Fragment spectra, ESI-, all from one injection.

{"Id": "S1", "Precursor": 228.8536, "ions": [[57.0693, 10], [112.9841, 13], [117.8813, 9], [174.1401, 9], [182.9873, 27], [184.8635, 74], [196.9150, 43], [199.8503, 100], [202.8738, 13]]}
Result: Likely inorganic or metal-containing ion. Confidence 0.80. The spectrum may be mixed. Eluted at 376 s. Energy setting: 21.5.

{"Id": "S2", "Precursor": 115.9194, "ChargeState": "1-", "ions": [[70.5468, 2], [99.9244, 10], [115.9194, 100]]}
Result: Likely inorganic or metal-containing ion. This scan alone may not settle the call. Confidence 0.78. Eluted at 377 s. Energy setting: 21.5.

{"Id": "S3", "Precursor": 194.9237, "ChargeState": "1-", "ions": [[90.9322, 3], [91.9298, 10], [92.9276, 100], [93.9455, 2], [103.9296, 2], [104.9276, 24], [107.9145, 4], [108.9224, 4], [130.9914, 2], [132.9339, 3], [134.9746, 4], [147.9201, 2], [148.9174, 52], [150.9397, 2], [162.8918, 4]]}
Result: Likely inorganic or metal-containing ion. Confidence 0.80. Eluted at 377 s. Energy setting: 21.5.

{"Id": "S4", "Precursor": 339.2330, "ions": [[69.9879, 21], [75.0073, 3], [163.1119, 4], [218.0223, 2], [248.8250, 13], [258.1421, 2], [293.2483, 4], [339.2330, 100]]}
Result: Ion formula C23H31O2-; adduct and structure open. This scan alone may not settle the call. Eluted at 377 s. Energy setting: 21.5.

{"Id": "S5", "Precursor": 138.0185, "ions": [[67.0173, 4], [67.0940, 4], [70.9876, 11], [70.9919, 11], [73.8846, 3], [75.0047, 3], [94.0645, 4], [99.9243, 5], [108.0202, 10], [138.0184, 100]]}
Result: Likely inorganic or metal-containing ion. This scan alone may not settle the call. Confidence 0.78. Eluted at 377 s. Energy setting: 21.5.

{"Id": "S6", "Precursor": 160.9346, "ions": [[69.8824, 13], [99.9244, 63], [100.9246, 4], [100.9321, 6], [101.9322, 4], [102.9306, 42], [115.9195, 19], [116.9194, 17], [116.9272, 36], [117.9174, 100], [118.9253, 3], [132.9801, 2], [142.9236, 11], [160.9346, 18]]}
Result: Likely inorganic or metal-containing ion. Confidence 0.80. The spectrum may be mixed. Eluted at 377 s. Energy setting: 21.5.

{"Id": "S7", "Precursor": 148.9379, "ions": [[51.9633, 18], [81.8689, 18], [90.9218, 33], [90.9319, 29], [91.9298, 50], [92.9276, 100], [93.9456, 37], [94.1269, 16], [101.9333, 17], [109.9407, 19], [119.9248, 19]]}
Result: Likely inorganic or metal-containing ion. Confidence 0.80. The spectrum may be mixed. Eluted at 378 s. Energy setting: 21.5.

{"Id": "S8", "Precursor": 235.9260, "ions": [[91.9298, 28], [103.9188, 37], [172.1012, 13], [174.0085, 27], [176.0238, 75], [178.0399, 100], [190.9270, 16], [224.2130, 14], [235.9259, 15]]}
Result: Likely inorganic or metal-containing ion. This scan alone may not settle the call. Confidence 0.78. Eluted at 379 s. Energy setting: 21.5.

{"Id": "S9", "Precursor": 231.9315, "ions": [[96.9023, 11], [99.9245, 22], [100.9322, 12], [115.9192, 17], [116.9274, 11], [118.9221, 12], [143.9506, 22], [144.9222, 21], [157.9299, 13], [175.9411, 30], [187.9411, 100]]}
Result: Likely inorganic or metal-containing ion. Confidence 0.80. Eluted at 379 s. Energy setting: 21.5.

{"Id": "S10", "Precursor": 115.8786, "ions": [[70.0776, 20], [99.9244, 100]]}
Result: Likely inorganic or metal-containing ion. This scan alone may not settle the call. Confidence 0.78. The spectrum may be mixed. Eluted at 379 s. Energy setting: 21.5.

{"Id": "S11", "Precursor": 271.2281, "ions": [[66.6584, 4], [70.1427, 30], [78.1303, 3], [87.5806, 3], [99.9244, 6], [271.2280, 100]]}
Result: Best ion formula, uncertain: C16H31O3-. This scan alone may not settle the call. Eluted at 379 s. Energy setting: 21.5.

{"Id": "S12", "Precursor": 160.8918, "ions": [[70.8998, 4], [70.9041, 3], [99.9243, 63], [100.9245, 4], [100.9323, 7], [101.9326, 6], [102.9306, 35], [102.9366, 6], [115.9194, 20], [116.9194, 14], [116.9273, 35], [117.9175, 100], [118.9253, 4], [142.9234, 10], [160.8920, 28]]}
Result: Likely inorganic or metal-containing ion. Confidence 0.80. The spectrum may be mixed. Eluted at 379 s. Energy setting: 21.5.

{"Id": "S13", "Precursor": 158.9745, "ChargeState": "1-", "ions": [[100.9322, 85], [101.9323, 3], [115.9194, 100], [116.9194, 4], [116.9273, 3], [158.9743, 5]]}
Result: Likely inorganic or metal-containing ion. Confidence 0.80. Eluted at 380 s. Energy setting: 21.5.

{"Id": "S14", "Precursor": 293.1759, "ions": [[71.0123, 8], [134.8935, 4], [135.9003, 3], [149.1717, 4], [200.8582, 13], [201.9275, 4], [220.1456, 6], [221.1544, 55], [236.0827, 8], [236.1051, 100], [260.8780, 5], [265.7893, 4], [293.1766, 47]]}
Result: Ion formula C17H25O4-; adduct and structure open. This scan alone may not settle the call. Confidence 0.97. Eluted at 380 s. Energy setting: 21.5.
Fragment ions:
  293.1766 C17H25O4- (precursor)
  236.1051 C13H16O4-•
  221.1544 C14H21O2-

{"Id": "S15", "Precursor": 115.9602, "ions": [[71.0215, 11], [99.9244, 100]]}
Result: Likely inorganic or metal-containing ion. This scan alone may not settle the call. Confidence 0.77. The spectrum may be mixed. Eluted at 381 s. Energy setting: 21.5.

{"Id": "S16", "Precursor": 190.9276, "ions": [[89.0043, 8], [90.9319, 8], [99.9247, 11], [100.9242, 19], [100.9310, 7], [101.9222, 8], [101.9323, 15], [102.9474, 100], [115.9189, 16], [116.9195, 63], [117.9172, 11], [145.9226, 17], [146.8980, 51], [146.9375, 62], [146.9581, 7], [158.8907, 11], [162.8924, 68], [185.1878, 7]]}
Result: Likely inorganic or metal-containing ion. Confidence 0.80. The spectrum may be mixed. Eluted at 381 s. Energy setting: 21.5.

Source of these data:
Species: Solanum lycopersicum
Acquired on: Thermo Q Exactive Plus Orbitrap
Preparation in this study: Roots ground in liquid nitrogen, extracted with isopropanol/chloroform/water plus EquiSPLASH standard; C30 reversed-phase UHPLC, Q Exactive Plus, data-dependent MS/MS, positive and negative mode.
Method: C30 reversed phase, negative mode
Strain: Moneymaker
Treatment: hypoxia (48 h waterlogging)
Material: roots
Extract: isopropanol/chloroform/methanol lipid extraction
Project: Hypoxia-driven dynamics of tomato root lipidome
